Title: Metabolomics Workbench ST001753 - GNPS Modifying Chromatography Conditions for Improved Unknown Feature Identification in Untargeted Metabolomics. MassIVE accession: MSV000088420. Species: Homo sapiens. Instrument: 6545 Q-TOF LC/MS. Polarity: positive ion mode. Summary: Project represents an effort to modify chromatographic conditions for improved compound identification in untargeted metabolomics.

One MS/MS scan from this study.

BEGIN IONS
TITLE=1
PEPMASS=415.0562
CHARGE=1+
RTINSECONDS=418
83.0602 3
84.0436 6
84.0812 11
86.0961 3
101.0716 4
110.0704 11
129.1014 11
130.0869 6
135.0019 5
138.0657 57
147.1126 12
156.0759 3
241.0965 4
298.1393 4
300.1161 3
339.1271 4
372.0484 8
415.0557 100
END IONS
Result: Neutral losses: HNCO to 372.0484. By mass alone: 147.1126 C6H15N2O2+, 138.0657 C6H8N3O+, 110.0704 C5H8N3+, 86.0961 C5H12N+, 84.0812 C5H10N+, 84.0436 C4H6NO+, 83.0602 C4H7N2+. Formula: undetermined. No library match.
